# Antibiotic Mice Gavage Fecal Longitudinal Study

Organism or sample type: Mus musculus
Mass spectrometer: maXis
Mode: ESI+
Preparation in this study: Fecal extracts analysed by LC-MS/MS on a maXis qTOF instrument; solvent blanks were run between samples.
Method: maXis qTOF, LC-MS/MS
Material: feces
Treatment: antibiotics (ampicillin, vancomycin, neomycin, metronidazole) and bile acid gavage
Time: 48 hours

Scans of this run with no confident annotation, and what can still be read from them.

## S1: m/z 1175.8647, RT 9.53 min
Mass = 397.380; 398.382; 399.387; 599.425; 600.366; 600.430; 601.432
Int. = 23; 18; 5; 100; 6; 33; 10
Best ion formula, uncertain: C70H120NaO12+. Much of the strong signal is not assigned to this ion.

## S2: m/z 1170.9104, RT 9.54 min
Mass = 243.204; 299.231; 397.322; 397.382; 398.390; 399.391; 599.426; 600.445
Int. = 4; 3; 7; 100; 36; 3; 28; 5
Best ion formula, uncertain: C70H124NO12+. This ion alone may not settle the call. Estimated probability 0.74.

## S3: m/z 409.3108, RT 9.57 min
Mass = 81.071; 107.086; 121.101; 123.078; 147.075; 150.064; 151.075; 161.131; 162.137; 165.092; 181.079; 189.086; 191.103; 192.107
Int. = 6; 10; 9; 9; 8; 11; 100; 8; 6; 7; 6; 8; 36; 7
Peaks explained: 165.092 C10H13O2+, 151.075 C9H11O2+, 121.101 C9H13+, 107.086 C8H11+. Best ion formula, uncertain: C28H41O2+. Estimated probability 0.56.

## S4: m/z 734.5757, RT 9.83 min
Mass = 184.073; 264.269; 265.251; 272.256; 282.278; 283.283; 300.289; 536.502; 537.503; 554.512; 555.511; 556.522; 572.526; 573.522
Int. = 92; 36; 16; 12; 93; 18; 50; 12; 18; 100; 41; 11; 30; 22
Mass differences fit C6H12O6 to 554.512.

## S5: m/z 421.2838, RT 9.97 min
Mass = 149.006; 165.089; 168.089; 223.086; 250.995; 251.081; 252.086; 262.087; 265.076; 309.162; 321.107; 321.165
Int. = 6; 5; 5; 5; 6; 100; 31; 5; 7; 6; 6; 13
Ion C27H37N2O2+, likely [M+H]+ of C27H36N2O2; structure open. This scan alone may not settle the call. Estimated probability 0.87.
Possible structures for C27H36N2O2 [M+H]+ (probability): 1-(2-ethylhexylamino)-4-(pentylamino)anthracene-9,10-dione, CCCCCNc1ccc(NCC(CC)CCCC)c2c1C(=O)c1ccccc1C2=O (0.08); CCCCCCCCNc1ccc(NCCCCC)c2c1C(=O)c1ccccc1C2=O (in silico) (0.08); CCCCC(CC)CNc1ccc(NCCC(C)C)c2c1C(=O)c1ccccc1C2=O (0.07); none of these (0.77)

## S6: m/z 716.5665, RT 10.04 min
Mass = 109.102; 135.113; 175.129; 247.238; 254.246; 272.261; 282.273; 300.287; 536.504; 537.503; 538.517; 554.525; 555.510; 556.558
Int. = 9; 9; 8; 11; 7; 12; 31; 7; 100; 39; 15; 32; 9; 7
Mass differences fit C6H12O6 to 536.504. Ion C40H78NO9+, likely [M+H]+ of C40H77NO9; structure open. Likely class: Sphingolipids. Estimated probability 0.85.

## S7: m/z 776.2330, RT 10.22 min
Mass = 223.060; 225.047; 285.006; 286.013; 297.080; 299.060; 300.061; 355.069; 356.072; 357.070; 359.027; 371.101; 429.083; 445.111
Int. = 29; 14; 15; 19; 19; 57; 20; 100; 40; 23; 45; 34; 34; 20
Reads as siloxane background ion. Estimated probability 0.95.

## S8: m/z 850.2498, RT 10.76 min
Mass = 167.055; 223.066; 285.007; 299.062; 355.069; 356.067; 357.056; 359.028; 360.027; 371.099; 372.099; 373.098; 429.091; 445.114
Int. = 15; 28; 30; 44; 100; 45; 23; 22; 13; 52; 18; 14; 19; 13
Reads as siloxane background ion. Estimated probability 0.95.

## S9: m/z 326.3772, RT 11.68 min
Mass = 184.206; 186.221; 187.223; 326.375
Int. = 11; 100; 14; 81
Candidate ion formulas, none certain: C22H48N+, score 0.73.

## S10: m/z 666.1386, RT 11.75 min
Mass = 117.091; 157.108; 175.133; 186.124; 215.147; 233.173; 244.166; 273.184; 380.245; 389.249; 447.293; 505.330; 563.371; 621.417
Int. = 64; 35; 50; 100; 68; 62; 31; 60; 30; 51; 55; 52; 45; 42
Small ions: 157.108 C6H13N4O+, 117.091 C6H13O2+.

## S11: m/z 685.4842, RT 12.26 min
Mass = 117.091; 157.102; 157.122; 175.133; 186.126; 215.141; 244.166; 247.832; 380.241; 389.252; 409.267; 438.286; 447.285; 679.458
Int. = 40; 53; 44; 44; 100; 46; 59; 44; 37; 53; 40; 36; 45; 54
Small ions: 157.122 C9H17O2+, 117.091 C6H13O2+.

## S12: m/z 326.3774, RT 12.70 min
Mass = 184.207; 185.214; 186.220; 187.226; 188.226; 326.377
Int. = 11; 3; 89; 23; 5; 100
Best ion formula, uncertain: C22H48N+. This scan alone may not settle the call.

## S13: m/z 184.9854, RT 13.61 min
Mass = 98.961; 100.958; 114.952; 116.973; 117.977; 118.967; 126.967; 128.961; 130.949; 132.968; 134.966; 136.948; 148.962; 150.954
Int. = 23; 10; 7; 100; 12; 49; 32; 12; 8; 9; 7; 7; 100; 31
Reads as inorganic or metal-containing ion. Estimated probability 0.80.
